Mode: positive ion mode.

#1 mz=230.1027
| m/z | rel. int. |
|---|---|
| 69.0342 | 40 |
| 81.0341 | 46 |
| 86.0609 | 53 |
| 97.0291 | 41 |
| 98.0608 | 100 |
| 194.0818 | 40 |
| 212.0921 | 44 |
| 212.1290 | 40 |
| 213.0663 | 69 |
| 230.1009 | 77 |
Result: Precursor loses H2O to 212.0921, 2 H2O to 194.0818, C5H8O4 to 98.0608. By mass alone: 98.0608 C5H8NO+, 97.0291 C5H5O2+, 86.0609 C4H8NO+, 81.0341 C5H5O+, 69.0342 C4H5O+. No confident formula. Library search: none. Retention time: 174 s.

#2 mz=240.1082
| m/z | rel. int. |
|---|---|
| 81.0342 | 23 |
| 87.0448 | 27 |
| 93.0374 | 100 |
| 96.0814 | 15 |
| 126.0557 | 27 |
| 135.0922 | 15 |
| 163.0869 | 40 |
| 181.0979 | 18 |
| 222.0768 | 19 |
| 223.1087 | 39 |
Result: By mass alone: 87.0448 C4H7O2+. No confident formula. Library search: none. Retention time: 175 s.

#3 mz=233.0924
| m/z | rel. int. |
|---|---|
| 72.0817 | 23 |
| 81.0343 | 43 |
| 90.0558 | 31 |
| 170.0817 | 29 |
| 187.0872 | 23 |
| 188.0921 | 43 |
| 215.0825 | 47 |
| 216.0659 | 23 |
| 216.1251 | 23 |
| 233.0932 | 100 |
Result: Ion C12H13N2O3+, likely [M+H]+ of C12H12N2O3; structure open. Retention time: 173 s.
Peaks: 233.0932 C12H13N2O3+ precursor; 216.0659 C12H10NO3+ (loss of NH3); 215.0825 C12H11N2O2+ (loss of H2O); 187.0872 C11H11N2O+ (loss of CH2O2); 90.0558 C3H8NO2+ (loss of C9H5NO); 81.0343 C5H5O+ (loss of C7H8N2O2)

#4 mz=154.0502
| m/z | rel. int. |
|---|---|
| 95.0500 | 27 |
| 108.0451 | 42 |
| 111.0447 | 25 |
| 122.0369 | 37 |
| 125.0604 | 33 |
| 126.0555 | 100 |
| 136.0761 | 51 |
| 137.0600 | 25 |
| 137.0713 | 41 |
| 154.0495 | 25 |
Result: Ion C7H8NO3+, likely [M+H]+ of C7H7NO3; structure open. Retention time: 177 s.

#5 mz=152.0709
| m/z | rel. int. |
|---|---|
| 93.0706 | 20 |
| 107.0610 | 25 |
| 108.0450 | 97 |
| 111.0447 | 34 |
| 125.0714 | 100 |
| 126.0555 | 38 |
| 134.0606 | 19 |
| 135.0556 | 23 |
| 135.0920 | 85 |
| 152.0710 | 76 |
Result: Ion formula C8H10NO2+; adduct and structure open. Retention time: 177 s.
Peaks: 152.0710 C8H10NO2+ precursor; 134.0606 C8H8NO+ (loss of H2O); 126.0555 C6H8NO2+ (loss of C2H2); 111.0447 C6H7O2+ (loss of C2H3N); 108.0450 C6H6NO+ (loss of C2H4O); 93.0706 C7H9+ (loss of CHNO2)

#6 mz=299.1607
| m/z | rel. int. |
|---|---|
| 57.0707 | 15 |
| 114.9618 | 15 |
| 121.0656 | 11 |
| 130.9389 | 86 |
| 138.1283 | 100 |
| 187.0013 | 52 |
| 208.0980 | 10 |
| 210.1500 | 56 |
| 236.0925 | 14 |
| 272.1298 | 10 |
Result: Tentative composition C14H23N2O5+. Retention time: 178 s.
Peaks: 236.0925 C12H14NO4+ (loss of C2H9NO); 210.1500 C12H20NO2+ (loss of C2H3NO3); 208.0980 C11H14NO3+ (loss of C3H9NO2); 138.1283 C9H16N+ (loss of C5H7NO5); 121.0656 C8H9O+ (loss of C6H14N2O4); 57.0707 C4H9+
Ranked candidates: 0.16 CC(C)C(NC(Cc1ccc(O)cc1)C(=O)O)C(=O)O as [M+NH4]+; 0.04 O=C(O)CC(NC(=O)C1CCC2CCCCC2N1)C(=O)O as [M+H]+; 0.80 not listed

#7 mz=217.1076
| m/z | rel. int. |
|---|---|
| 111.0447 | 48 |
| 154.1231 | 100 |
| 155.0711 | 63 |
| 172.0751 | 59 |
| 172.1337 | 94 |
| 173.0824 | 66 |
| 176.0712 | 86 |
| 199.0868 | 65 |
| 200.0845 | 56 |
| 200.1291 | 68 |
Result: By mass alone: 155.0711 C8H11O3+, 154.1231 C9H16NO+, 111.0447 C6H7O2+. No confident formula. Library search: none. Retention time: 174 s.

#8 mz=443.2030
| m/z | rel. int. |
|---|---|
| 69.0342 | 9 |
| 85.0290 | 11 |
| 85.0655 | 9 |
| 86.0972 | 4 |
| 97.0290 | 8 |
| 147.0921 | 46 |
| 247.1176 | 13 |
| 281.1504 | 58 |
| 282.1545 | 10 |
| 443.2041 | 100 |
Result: Tentative composition C20H31N2O9+. Retention time: 178 s.
Peaks: 443.2041 C20H31N2O9+ precursor; 281.1504 C14H21N2O4+ (loss of C6H10O5); 147.0921 C9H11N2+; 97.0290 C5H5O2+; 86.0972 C5H12N+; 85.0655 C5H9O+; 85.0290 C4H5O2+; 69.0342 C4H5O+

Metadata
Organism: Cyrtopodium glutiniferum
Acquired on: Q Exactive Plus
Preparation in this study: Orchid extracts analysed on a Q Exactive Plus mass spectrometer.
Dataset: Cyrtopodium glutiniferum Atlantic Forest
